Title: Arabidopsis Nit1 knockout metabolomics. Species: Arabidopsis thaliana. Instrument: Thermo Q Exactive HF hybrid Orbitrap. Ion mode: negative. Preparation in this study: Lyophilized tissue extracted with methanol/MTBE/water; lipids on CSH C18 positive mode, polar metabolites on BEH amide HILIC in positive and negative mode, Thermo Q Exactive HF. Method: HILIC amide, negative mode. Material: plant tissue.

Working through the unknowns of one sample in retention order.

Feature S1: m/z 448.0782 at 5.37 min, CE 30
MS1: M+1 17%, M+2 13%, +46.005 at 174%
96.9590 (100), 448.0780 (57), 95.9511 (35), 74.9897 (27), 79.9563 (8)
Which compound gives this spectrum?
Formula: undetermined. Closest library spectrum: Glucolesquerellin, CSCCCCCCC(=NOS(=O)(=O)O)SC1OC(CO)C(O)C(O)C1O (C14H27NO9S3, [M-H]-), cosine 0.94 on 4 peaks; too weak to name it.

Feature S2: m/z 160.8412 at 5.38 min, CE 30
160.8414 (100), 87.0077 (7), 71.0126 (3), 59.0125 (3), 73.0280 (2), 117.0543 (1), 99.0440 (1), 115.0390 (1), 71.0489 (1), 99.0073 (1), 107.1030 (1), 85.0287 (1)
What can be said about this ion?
Formula: undetermined. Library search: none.

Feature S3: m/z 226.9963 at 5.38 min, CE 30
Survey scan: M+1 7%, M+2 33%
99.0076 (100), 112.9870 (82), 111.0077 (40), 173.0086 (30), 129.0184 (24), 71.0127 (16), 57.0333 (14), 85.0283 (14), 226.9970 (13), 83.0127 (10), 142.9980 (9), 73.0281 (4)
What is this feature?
Peaks explained: 173.0086 C6H5O6-, 129.0184 C5H5O4-, 112.9870 C4HO4-, 111.0077 C5H3O3-, 99.0076 C4H3O3-, 71.0127 C3H3O2-. C6H8ClO7-; most likely C6H9ClO7 as [M-H]-. No structure assigned.
Structure candidates, most likely first: 0.08 O=C1OC(C(O)CO)C2(O)OC12O as [M+Cl]-; 0.07 5-[(1S)-1,2-dihydroxyethyl]-4-hydroperoxyoxolane-2,3-dione, O=C1OC(C(O)CO)C(OO)C1=O as [M+Cl]-; 0.06 5-[(1S)-1,2-dihydroxyethyl]-3,3-dihydroxyoxolane-2,4-dione, O=C1OC(C(O)CO)C(=O)C1(O)O as [M+Cl]-; 0.04 O=C(O)C(O)C(O)C(Cl)C(O)C(=O)O as [M-H]- (in silico); 0.75 other

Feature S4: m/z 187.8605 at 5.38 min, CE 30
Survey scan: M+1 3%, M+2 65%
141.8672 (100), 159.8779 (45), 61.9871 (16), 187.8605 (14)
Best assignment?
Likely inorganic or metal-containing ion.

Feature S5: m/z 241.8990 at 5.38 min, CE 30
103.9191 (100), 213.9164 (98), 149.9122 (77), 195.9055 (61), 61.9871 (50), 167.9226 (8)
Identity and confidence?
Likely inorganic or metal-containing ion.

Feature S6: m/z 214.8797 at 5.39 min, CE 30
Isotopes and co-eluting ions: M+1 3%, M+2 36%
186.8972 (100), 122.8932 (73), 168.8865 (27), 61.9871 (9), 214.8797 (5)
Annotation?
Likely inorganic or metal-containing ion.

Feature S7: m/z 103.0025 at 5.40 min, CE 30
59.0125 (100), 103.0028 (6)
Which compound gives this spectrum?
Losses from the precursor: CO2 to 59.0125. Formula: undetermined. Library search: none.

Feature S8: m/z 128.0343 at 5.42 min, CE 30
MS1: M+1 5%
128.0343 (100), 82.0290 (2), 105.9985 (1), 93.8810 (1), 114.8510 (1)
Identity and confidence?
Losses from the precursor: CH2O2 to 82.0290. Tentative composition C5H6NO3-. This scan alone may not settle the call.
